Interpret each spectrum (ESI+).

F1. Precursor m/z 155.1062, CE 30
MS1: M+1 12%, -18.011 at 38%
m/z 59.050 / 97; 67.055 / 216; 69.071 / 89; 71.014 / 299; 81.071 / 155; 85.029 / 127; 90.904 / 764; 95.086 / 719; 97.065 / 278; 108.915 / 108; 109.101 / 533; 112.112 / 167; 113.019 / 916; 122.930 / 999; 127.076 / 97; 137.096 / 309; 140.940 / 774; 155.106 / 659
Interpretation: Ion C9H15O2+, likely [M+H]+ of C9H14O2; structure open. Some main peaks are unassigned, so the spectrum may be mixed. Retention time: 10.5 min.

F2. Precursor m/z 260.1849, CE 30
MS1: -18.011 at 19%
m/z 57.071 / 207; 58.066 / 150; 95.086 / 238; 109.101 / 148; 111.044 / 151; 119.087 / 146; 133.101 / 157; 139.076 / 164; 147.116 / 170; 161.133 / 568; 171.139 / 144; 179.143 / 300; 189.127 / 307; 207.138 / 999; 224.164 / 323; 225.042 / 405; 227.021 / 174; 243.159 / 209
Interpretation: Ion C13H26NO4+, likely [M+NH4]+ of C13H22O4; structure open. (p = 0.85). Retention time: 10.5 min.
Assigned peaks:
  243.159 = C13H23O4+ loss of NH3
  207.138 = C13H19O2+ loss of 2 H2O + NH3
  171.139 = C10H19O2+ loss of C3H7NO2
  161.133 = C12H17+ loss of CH9NO4
  139.076 = C8H11O2+
  133.101 = C10H13+
  119.087 = C9H11+
  111.044 = C6H7O2+
  109.101 = C8H13+
  95.086 = C7H11+
  57.071 = C4H9+

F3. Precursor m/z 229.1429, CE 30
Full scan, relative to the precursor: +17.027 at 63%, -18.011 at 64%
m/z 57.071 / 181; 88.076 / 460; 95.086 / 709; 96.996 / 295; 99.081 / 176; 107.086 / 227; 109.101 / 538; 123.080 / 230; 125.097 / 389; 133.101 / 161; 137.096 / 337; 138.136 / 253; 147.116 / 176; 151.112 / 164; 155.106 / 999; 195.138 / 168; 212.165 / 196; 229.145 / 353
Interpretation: Ion C12H21O4+, likely [M+H]+ of C12H20O4; structure open. (p = 0.92). Retention time: 10.5 min.
Assigned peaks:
  229.145 = C12H21O4+ (precursor)
  151.112 = C10H15O+ loss of C2H6O3
  137.096 = C9H13O+ loss of C3H8O3
  133.101 = C10H13+ loss of C2H8O4
  125.097 = C8H13O+
  123.080 = C8H11O+
  109.101 = C8H13+
  107.086 = C8H11+
  99.081 = C6H11O+
  95.086 = C7H11+
  57.071 = C4H9+

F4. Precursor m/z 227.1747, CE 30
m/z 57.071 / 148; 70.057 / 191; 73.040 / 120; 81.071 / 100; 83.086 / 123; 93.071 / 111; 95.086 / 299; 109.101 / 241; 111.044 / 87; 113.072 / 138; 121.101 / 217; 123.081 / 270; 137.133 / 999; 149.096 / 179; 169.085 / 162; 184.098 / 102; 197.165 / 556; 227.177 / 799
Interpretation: Ion formula probably C12H23N2O2+. (p = 0.56). Retention time: 10.5 min.
Assigned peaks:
  227.177 = C12H23N2O2+ (precursor)
  197.165 = C11H21N2O+ loss of CH2O
  149.096 = C10H13O+ loss of C2H10N2O
  137.133 = C10H17+ loss of C2H6N2O2
  123.081 = C8H11O+
  121.101 = C9H13+
  113.072 = C5H9N2O+
  111.044 = C6H7O2+
  109.101 = C8H13+
  95.086 = C7H11+
  93.071 = C7H9+
  83.086 = C6H11+
  81.071 = C6H9+
  73.040 = C2H5N2O+
  57.071 = C4H9+

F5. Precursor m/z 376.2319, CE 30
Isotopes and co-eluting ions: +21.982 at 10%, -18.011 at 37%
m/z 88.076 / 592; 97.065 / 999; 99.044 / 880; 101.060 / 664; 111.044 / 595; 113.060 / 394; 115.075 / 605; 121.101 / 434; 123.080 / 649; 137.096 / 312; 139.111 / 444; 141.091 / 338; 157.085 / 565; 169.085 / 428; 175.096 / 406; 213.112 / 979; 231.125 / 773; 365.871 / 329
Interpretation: Ion formula probably C18H34NO7+. (p = 0.51). Retention time: 10.5 min.
Assigned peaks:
  175.096 = C8H15O4+
  141.091 = C8H13O2+
  139.111 = C9H15O+
  137.096 = C9H13O+
  123.080 = C8H11O+
  121.101 = C9H13+
  115.075 = C6H11O2+
  113.060 = C6H9O2+
  111.044 = C6H7O2+
  101.060 = C5H9O2+
  99.044 = C5H7O2+
  97.065 = C6H9O+
  88.076 = C4H10NO+

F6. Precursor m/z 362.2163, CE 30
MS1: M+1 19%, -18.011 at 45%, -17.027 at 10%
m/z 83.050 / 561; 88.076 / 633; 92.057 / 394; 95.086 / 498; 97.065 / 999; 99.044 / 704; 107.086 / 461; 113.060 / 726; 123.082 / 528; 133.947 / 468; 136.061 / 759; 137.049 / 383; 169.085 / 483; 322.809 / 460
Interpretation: Ion formula probably C17H32NO7+. (p = 0.71). Retention time: 10.5 min.
Assigned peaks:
  136.061 = C4H10NO4+
  123.082 = C8H11O+
  113.060 = C6H9O2+
  107.086 = C8H11+
  99.044 = C5H7O2+
  97.065 = C6H9O+
  95.086 = C7H11+
  88.076 = C4H10NO+
  83.050 = C5H7O+
Possible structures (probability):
  Monic acid A, CC(=CC(=O)O)CC1OCC(CC2OC2C(C)C(C)O)C(O)C1O as [M+NH4]+, p=0.16
  CC(=CC(=O)O)C(O)C1OCC(CC=CC(C)C(C)O)C(O)C1O as [M+NH4]+, p=0.09
  COCC(CC1OC2C(OCOC2N(C)C=O)C(OC)C1(C)C)OC as [M+H]+, p=0.04
  something else, p=0.71

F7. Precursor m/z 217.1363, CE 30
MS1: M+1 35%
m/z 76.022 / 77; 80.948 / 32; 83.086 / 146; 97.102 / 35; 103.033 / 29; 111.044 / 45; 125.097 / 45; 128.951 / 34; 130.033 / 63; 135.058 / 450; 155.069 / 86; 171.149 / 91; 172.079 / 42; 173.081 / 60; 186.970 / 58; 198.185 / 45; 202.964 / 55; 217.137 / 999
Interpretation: Small ions: 125.097 C8H13O+, 97.102 C7H13+, 83.086 C6H11+. Retention time: 10.6 min.

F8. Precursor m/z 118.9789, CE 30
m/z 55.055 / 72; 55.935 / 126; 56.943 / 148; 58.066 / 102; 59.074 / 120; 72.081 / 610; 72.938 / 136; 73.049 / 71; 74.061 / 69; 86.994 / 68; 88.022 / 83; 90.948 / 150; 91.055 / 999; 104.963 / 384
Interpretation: Likely inorganic or metal-containing ion. This scan alone may not settle the call. (p = 0.78). Retention time: 10.6 min.

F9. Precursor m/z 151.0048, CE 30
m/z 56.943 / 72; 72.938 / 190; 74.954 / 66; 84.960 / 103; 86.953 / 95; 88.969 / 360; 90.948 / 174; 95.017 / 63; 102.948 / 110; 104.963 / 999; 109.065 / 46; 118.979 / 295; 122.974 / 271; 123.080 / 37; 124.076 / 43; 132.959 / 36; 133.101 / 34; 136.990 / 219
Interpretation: Likely inorganic or metal-containing ion. (p = 0.80). Retention time: 10.6 min.

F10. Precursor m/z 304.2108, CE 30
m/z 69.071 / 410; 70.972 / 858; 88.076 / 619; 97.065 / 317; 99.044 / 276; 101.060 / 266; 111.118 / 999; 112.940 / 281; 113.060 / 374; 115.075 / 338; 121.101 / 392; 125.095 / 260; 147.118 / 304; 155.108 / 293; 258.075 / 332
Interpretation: Ion formula probably C15H30NO5+. This scan alone may not settle the call. (p = 0.77). Retention time: 10.6 min.
Assigned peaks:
  155.108 = C9H15O2+
  147.118 = C11H15+
  121.101 = C9H13+
  115.075 = C6H11O2+
  113.060 = C6H9O2+
  111.118 = C8H15+
  101.060 = C5H9O2+
  99.044 = C5H7O2+
  97.065 = C6H9O+
  88.076 = C4H10NO+
  69.071 = C5H9+

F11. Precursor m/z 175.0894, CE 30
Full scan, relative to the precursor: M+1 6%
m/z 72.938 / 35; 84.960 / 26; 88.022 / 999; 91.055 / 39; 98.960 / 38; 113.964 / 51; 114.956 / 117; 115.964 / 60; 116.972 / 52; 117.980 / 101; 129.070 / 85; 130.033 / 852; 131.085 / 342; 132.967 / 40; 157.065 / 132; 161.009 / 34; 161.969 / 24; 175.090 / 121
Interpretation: Ion C7H15N2OS+, likely [M+H]+ of C7H14N2OS; structure open. (p = 0.86). Retention time: 10.6 min.
Assigned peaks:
  175.090 = C7H15N2OS+ (precursor)
  130.033 = C5H8NOS+ loss of C2H7N
  88.022 = C3H6NS+ loss of C4H9NO
Possible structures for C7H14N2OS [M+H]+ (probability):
  N,N-dimethylmorpholine-4-carbothioamide, CN(C)C(=S)N1CCOCC1, p=0.36
  something else, p=0.64

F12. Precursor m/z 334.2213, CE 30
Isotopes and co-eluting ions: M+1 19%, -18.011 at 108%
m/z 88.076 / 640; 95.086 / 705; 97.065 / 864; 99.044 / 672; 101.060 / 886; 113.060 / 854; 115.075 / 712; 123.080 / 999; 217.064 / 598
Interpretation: Ion formula probably C16H32NO6+. (p = 0.83). Retention time: 10.6 min.
Assigned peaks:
  123.080 = C8H11O+
  115.075 = C6H11O2+
  113.060 = C6H9O2+
  101.060 = C5H9O2+
  99.044 = C5H7O2+
  97.065 = C6H9O+
  95.086 = C7H11+

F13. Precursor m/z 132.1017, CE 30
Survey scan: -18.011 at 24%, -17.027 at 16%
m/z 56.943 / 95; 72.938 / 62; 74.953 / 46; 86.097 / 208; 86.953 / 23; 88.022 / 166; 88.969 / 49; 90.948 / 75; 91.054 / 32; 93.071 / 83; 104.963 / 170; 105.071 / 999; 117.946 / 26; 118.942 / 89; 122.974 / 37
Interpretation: The ion is C6H14NO2+. Some main peaks are unassigned, so the spectrum may be mixed. Retention time: 10.6 min.

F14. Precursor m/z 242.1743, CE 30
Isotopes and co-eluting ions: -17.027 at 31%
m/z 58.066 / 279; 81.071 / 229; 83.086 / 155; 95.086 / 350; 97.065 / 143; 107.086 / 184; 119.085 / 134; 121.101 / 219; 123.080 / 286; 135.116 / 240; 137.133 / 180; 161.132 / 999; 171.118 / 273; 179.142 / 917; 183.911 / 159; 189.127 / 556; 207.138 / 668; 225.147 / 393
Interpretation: The ion is C13H24NO3+. (p = 0.99). Retention time: 10.6 min.
Assigned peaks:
  207.138 = C13H19O2+ loss of H2O + NH3
  171.118 = C13H15+ loss of H9NO3
  137.133 = C10H17+
  123.080 = C8H11O+
  121.101 = C9H13+
  119.085 = C9H11+
  107.086 = C8H11+
  97.065 = C6H9O+
  95.086 = C7H11+
  83.086 = C6H11+
  81.071 = C6H9+
  58.066 = C3H8N+

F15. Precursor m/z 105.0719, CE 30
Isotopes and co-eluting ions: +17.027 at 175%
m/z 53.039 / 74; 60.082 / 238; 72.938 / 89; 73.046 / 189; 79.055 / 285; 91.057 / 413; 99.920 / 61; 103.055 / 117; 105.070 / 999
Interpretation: Neutral losses: CH4O to 73.046. Small ions: 103.055 C8H7+, 79.055 C6H7+. Retention time: 10.7 min.

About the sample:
Organism: Homo sapiens
MS platform: Agilent 6545 QTOF
Strain: MDA-MB-231
Genotype: control (empty vector)
Material: breast cancer cells
Extract: 80% methanol
Run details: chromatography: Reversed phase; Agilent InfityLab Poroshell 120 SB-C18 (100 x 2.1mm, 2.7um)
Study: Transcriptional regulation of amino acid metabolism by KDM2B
